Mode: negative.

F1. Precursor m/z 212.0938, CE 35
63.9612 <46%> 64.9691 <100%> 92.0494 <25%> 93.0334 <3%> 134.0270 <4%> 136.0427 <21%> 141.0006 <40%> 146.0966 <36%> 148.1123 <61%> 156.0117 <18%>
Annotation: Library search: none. No formula scored well. By mass alone: 148.1123 C10H14N-, 146.0966 C10H12N-, 92.0494 C6H6N-. The spectrum may be mixed. Elutes at 3.6 min.

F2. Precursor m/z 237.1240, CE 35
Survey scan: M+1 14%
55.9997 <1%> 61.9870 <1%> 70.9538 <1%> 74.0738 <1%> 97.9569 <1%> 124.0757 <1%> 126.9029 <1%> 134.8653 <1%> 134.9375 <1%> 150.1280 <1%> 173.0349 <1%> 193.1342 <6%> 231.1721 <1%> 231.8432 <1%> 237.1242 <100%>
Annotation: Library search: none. No formula scored well. By mass alone: 150.1280 C10H16N-, 124.0757 C7H10NO-. Elutes at 3.7 min.

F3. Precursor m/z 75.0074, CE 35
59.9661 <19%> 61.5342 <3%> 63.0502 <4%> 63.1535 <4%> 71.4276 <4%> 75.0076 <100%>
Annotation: Likely inorganic or metal-containing ion. A better scan would help confirm this. Elutes at 3.5 min.

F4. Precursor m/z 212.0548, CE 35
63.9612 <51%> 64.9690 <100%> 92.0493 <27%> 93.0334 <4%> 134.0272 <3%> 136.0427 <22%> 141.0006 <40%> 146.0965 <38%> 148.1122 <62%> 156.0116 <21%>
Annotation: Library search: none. No formula scored well. By mass alone: 92.0493 C6H6N-. The spectrum may be mixed. Elutes at 3.5 min.

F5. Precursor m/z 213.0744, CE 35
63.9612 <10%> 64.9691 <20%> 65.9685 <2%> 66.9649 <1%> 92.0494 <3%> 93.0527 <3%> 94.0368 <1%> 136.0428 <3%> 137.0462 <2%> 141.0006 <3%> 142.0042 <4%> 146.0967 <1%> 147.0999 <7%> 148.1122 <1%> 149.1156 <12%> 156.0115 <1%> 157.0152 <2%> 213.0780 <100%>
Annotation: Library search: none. No formula scored well. By mass alone: 92.0494 C6H6N-. The spectrum may be mixed. Elutes at 3.5 min.

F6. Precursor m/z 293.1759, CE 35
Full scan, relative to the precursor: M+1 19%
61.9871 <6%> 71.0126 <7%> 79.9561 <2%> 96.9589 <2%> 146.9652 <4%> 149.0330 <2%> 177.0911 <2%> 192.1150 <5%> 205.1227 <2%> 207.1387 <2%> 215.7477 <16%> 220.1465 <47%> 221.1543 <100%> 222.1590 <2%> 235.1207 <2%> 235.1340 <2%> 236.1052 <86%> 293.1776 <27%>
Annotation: Composition C17H25O4-; not identified further. A better scan would help confirm this. Elutes at 3.5 min.

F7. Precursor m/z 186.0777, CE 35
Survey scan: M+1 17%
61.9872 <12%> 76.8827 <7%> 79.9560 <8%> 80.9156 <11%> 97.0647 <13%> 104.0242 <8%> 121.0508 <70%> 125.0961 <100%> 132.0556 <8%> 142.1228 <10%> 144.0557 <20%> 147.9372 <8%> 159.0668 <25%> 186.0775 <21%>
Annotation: Best ion formula, uncertain: C9H8N5-. The call may need more than this one scan. Elutes at 3.7 min.

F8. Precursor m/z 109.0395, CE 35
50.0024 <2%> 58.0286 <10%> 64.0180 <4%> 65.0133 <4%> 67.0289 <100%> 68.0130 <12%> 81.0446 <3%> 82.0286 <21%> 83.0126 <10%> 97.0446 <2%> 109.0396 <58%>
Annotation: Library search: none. No formula scored well. Neutral losses: HCN to 82.0286, C2H2O to 67.0289. By mass alone: 82.0286 C4H4NO-, 68.0130 C3H2NO-, 67.0289 C3H3N2-. Elutes at 3.6 min.

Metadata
Mass spectrometer: Q Exactive
Study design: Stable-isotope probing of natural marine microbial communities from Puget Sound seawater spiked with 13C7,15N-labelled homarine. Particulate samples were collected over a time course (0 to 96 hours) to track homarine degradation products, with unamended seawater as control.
Method: HILIC negative mode DDA
Treatment: 13C7,15N-labelled homarine
Setting: Puget Sound seawater, 8 m depth, summer
Latitude and longitude as deposited: 48.15 N, 123.01 W
Material: marine particulate matter on filter
Dose: 90 nM
Time: 12 hours
Title: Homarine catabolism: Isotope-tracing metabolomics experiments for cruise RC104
